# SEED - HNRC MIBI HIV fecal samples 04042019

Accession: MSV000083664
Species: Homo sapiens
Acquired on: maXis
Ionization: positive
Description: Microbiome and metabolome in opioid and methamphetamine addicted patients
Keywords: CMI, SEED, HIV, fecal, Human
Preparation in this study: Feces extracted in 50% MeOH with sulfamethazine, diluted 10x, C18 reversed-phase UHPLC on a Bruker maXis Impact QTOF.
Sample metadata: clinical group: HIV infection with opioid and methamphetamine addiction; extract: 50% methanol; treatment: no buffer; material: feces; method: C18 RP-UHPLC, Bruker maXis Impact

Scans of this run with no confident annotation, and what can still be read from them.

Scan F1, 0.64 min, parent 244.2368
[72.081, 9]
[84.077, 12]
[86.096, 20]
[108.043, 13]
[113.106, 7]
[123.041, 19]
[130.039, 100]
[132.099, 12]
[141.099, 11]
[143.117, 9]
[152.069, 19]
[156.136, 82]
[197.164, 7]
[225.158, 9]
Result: Small ions: 143.117 C7H15N2O+, 113.106 C6H13N2+, 86.096 C5H12N+, 72.081 C4H10N+. No confident formula. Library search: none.

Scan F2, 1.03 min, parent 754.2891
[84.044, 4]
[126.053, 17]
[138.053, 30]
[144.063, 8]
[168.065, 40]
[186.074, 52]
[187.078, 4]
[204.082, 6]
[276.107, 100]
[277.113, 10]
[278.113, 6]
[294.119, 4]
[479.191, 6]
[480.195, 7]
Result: Tentatively CC(=O)NC1C(OC2C(CO)OC(O)C(NC(C)=O)C2OC(C)C(=O)O)OC(CO)C(OC2OC(CO)C(O)C(OC(C)C(=O)O)C2NC(C)=O)C1O or a related isomer (C30H49N3O20, [M+H-H2O]+). Class: Organooxygen compounds.
Ranked candidates for C30H49N3O20 [M+H-H2O]+: CC(=O)NC1C(OC2C(CO)OC(O)C(NC(C)=O)C2OC(C)C(=O)O)OC(CO)C(OC2OC(CO)C(O)C(OC(C)C(=O)O)C2NC(C)=O)C1O 23%; something else 77%
Assigned peaks: 84.044 C4H6NO+; 126.053 C6H8NO2+; 138.053 C7H8NO2+; 144.063 C6H10NO3+; 186.074 C8H12NO4+; 276.107 C14H16N2O4+•; 479.191 C17H35O15+

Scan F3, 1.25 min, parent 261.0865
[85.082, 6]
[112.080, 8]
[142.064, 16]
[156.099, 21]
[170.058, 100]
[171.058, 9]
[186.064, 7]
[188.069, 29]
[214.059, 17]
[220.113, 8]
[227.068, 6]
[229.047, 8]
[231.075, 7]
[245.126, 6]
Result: Tentatively O=C(O)C1Cc2c([nH]c3ccccc23)C(C(=O)O)N1 (C13H12N2O4, [M+H]+).
Ranked candidates for C13H12N2O4 [M+H]+: O=C(O)C1Cc2c([nH]c3ccccc23)C(C(=O)O)N1 55%; something else 45%
Assigned peaks: 142.064 C10H8N+; 170.058 C11H8NO+ loss of C2H5NO3; 188.069 C11H10NO2+ loss of C2H3NO2; 231.075 C12H11N2O3+ loss of CH2O

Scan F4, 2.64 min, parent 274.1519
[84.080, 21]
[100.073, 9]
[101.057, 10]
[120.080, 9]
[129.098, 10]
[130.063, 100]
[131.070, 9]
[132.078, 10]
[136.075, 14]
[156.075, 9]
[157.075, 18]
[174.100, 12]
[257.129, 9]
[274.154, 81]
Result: Small ions: 174.100 C10H12N3+, 156.075 C6H10N3O2+, 132.078 C9H10N+, 130.063 C9H8N+, 120.080 C8H10N+, 84.080 C5H10N+. No confident formula. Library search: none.

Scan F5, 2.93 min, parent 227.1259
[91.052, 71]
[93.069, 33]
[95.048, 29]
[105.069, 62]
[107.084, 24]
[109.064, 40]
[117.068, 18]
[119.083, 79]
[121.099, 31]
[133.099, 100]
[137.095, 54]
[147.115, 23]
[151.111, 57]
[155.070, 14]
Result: Formula candidates: C12H19O4+ (score 0.53, explains 90%). The first would be C12H18O4 as [M+H]+. Under C12H19O4+: fragment formulas: 151.111 C10H15O+, 147.115 C11H15+, 137.095 C9H13O+, 133.099 C10H13+, 121.099 C9H13+, 119.083 C9H11+, 117.068 C9H9+, 109.064 C7H9O+, 107.084 C8H11+, 105.069 C8H9+, 95.048 C6H7O+, 93.069 C7H9+, 91.052 C7H7+. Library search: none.

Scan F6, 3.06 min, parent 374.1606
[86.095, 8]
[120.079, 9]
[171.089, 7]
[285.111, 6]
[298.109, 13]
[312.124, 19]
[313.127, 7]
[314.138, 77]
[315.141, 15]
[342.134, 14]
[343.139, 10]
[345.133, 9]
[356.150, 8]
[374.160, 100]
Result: Mass differences fit C2H4O2 to 314.138. Formula candidates: C20H25ClN3O2+ (score 0.54, explains 82%). The first would be C20H24ClN3O2 as [M+H]+. Under C20H25ClN3O2+: assigned ions: 356.150 C20H23ClN3O+, 345.133 C19H22ClN2O2+, 342.134 C19H21ClN3O+, 314.138 C18H21ClN3+, 312.124 C18H19ClN3+, 285.111 C17H18ClN2+, 171.089 C11H11N2+, 120.079 C8H10N+, 86.095 C5H12N+. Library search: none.

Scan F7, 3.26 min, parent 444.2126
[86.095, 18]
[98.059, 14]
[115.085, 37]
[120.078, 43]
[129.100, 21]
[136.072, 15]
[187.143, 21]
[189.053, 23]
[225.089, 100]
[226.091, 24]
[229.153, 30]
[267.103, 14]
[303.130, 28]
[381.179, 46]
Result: Small ions: 120.078 C8H10N+, 115.085 C5H11N2O+, 98.059 C5H8NO+, 86.095 C5H12N+. No confident formula. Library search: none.

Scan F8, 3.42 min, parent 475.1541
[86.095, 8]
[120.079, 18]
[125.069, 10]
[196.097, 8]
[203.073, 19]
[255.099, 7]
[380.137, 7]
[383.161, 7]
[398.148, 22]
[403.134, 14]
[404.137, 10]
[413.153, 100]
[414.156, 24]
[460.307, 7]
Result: Small ions: 120.079 C8H10N+, 86.095 C5H12N+. No confident formula. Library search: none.

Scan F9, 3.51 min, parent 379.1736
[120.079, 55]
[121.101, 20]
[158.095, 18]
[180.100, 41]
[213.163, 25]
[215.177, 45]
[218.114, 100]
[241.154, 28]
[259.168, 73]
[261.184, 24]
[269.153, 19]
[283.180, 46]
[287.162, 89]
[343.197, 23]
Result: Small ions: 158.095 C11H12N+, 120.079 C8H10N+. No confident formula. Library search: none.

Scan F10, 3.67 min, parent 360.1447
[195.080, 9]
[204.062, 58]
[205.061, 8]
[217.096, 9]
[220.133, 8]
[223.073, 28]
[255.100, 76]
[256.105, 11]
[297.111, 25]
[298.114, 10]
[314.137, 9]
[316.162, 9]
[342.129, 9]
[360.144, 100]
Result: Mass differences fit CH2O2 to 314.137. No confident formula. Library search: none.

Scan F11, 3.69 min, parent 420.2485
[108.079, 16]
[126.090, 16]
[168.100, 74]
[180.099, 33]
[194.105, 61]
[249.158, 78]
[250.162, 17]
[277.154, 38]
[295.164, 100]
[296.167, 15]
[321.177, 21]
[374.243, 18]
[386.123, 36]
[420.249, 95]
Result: Formula candidates: C20H39NO6P+ (score 0.75, explains 80%). The first would be C20H38NO6P as [M+H]+. Under C20H39NO6P+: peaks explained: 374.243 C19H37NO4P+, 321.177 C15H30O5P+, 295.164 C13H28O5P+, 277.154 C13H26O4P+, 249.158 C12H26O3P+, 180.099 C10H14NO2+, 168.100 C9H14NO2+, 126.090 C7H12NO+, 108.079 C7H10N+. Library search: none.

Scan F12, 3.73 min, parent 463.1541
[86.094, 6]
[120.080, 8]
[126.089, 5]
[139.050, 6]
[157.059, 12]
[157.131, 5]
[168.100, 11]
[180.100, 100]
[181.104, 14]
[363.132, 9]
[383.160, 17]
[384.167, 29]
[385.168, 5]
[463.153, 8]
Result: Small ions: 157.059 C6H9N2O3+, 120.080 C8H10N+, 86.094 C5H12N+. No confident formula. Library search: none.

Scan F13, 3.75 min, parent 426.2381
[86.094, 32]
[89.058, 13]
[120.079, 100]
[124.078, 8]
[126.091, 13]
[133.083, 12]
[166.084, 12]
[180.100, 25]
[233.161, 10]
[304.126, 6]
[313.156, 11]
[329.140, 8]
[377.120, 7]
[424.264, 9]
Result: Tentatively Leu-Phe-Phe, CC(C)CC(N)C(=O)NC(Cc1ccccc1)C(=O)NC(Cc1ccccc1)C(=O)O or a related isomer (C24H31N3O4, [M+H]+). Class: Polypeptides.
Ranked candidates for C24H31N3O4 [M+H]+: Leu-Phe-Phe, CC(C)CC(N)C(=O)NC(Cc1ccccc1)C(=O)NC(Cc1ccccc1)C(=O)O 10%; Ile-Phe-Phe, CCC(C)C(N)C(=O)NC(Cc1ccccc1)C(=O)NC(Cc1ccccc1)C(=O)O 4%; something else 86%
Assigned peaks: 86.094 C5H12N+; 120.079 C8H10N+; 166.084 C9H12NO2+; 180.100 C10H14NO2+; 233.161 C14H21N2O+; 304.126 C15H18N3O4+; 313.156 C23H21O+

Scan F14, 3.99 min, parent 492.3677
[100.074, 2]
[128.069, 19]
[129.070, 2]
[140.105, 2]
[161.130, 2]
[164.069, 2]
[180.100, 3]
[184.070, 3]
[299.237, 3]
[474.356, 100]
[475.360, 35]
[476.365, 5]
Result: C29H50NO5+; most likely C29H49NO5 as [M+H]+. No structure assigned.

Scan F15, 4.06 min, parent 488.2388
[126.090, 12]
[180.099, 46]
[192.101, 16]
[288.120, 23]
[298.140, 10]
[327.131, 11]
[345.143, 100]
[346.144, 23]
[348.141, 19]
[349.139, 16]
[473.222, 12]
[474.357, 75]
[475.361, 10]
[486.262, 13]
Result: Best ion formula, uncertain: C25H34N3O7+. A better scan would help confirm this.
Assigned peaks: 126.090 C7H12NO+; 180.099 C10H14NO2+; 192.101 C11H14NO2+; 288.120 C16H18NO4+; 298.140 C18H20NO3+; 327.131 C18H19N2O4+; 345.143 C23H21O3+; 348.141 C18H22NO6+; 349.139 C22H21O4+

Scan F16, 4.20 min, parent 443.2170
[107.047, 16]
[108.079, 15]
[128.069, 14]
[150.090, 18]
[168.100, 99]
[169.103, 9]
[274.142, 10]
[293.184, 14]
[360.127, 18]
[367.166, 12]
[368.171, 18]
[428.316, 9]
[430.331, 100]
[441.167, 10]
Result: Small ions: 108.079 C7H10N+. No confident formula. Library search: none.

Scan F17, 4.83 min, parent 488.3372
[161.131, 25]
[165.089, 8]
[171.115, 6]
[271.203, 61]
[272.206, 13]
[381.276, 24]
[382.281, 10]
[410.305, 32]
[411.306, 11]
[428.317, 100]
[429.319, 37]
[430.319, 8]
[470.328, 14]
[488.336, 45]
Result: C29H46NO5+; most likely C29H45NO5 as [M+H]+. No structure assigned.

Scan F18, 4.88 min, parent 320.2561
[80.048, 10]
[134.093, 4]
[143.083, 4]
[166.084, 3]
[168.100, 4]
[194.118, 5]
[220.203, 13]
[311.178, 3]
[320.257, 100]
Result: Best ion formula, uncertain: C20H34NO2+.
Assigned peaks: 80.048 C5H6N+; 143.083 C11H11+; 166.084 C9H12NO2+; 168.100 C9H14NO2+; 220.203 C15H26N+; 320.257 C20H34NO2+ precursor

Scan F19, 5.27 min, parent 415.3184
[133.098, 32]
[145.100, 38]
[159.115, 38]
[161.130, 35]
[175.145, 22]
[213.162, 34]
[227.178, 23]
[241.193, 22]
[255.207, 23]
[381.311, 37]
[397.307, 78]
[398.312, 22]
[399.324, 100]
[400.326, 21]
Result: The ion is C27H43O3+. Class: Steroids and steroid derivatives.
Assigned peaks: 145.100 C11H13+; 159.115 C12H15+; 161.130 C12H17+; 213.162 C16H21+; 227.178 C17H23+; 241.193 C18H25+; 255.207 C19H27+; 397.307 C27H41O2+ loss of H2O

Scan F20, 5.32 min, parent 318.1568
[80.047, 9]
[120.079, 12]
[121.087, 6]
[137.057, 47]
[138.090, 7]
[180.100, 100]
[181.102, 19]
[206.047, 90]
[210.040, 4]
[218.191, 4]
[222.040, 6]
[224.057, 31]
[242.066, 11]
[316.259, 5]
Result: Small ions: 138.090 C8H12NO+, 120.079 C8H10N+. No confident formula. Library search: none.

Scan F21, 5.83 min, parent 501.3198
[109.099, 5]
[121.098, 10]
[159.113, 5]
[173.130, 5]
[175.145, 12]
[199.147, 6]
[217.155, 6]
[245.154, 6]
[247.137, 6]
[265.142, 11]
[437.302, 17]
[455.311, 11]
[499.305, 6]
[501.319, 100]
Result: Mass differences fit CH2O2 to 455.311, CH2O2 + H2O to 437.302. Small ions: 173.130 C13H17+, 109.099 C8H13+. No confident formula. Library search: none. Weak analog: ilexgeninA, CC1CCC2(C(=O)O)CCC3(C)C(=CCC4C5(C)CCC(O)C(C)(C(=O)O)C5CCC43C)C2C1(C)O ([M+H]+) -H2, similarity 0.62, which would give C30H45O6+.

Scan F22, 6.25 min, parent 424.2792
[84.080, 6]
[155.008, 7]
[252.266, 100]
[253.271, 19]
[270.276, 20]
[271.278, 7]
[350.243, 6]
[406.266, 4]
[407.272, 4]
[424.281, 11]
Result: C20H43NO6P+; most likely C20H42NO6P as [M+H]+. No structure assigned. Class: Glycerophospholipids.
Assigned peaks: 84.080 C5H10N+; 155.008 C3H8O5P+; 252.266 C17H34N+; 270.276 C17H36NO+; 350.243 C17H37NO4P+ loss of C3H6O2; 424.281 C20H43NO6P+ precursor

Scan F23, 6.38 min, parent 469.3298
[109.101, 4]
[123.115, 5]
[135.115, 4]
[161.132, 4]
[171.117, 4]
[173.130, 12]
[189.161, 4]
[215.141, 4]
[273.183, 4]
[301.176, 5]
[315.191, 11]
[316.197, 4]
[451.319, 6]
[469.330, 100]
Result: Small ions: 173.130 C13H17+, 135.115 C10H15+, 123.115 C9H15+. No confident formula. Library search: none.

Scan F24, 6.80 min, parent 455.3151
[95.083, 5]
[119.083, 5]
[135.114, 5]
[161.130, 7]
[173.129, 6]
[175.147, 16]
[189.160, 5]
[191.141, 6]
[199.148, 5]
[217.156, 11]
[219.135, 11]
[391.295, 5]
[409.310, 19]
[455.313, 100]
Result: Best ion formula, uncertain: C29H43O4+.

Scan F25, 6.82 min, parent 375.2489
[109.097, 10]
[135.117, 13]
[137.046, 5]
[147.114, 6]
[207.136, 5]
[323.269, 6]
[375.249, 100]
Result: Best ion formula, uncertain: C21H36NaO4+.

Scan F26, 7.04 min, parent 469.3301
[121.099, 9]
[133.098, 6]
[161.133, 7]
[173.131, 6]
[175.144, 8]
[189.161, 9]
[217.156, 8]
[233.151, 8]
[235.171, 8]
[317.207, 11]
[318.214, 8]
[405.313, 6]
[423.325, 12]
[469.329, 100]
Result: The ion is C30H45O4+. Class: Prenol lipids.
Assigned peaks: 121.099 C9H13+; 173.131 C13H17+; 189.161 C14H21+; 217.156 C15H21O+; 233.151 C15H21O2+; 317.207 C20H29O3+; 318.214 C20H30O3+•; 469.329 C30H45O4+ precursor

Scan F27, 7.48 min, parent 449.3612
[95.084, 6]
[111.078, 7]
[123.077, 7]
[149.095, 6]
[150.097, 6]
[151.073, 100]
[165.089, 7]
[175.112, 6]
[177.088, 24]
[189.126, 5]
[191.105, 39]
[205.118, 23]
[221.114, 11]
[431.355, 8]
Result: Best ion formula, uncertain: C28H49O4+. Another ion of the same compound would help confirm this.
Assigned peaks: 95.084 C7H11+; 149.095 C10H13O+; 151.073 C9H11O2+; 165.089 C10H13O2+; 189.126 C13H17O+; 191.105 C12H15O2+; 221.114 C13H17O3+

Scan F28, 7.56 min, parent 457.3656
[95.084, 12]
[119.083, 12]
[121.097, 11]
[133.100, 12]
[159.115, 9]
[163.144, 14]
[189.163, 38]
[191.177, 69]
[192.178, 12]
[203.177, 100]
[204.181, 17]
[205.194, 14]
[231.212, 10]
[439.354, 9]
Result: Tentatively Oleanolic acid, CC1(C)CCC2(C(=O)O)CCC3(C)C(=CCC4C5(C)CCC(O)C(C)(C)C5CCC43C)C2C1 or a related isomer (C30H48O3, [M+H]+). Class: Prenol lipids.
Ranked candidates for C30H48O3 [M+H]+: Oleanolic acid, CC1(C)CCC2(C(=O)O)CCC3(C)C(=CCC4C5(C)CCC(O)C(C)(C)C5CCC43C)C2C1 21%; Ursolic acid, CC1CCC2(C(=O)O)CCC3(C)C(=CCC4C5(C)CCC(O)C(C)(C)C5CCC43C)C2C1C 12%; Katonic acid, CC1(C(=O)O)CCC2(C)CCC3(C)C(=CCC4C5(C)CCC(O)C(C)(C)C5CCC43C)C2C1 7%; Ursolic acid (Malol), CC1CC(C(=O)O)C2CCC3(C)C(=CCC4C5(C)CCC(O)C(C)(C)C5CCC43C)C2C1C 5%; Oleanolic Acid (Caryophyllin), CC1(C)CC(C(=O)O)C2CCC3(C)C(=CCC4C5(C)CCC(O)C(C)(C)C5CCC43C)C2C1 5%; something else 50%
Assigned peaks: 95.084 C7H11+; 119.083 C9H11+; 133.100 C10H13+; 159.115 C12H15+; 189.163 C14H21+; 191.177 C14H23+; 203.177 C15H23+; 205.194 C15H25+; 439.354 C30H47O2+ loss of H2O
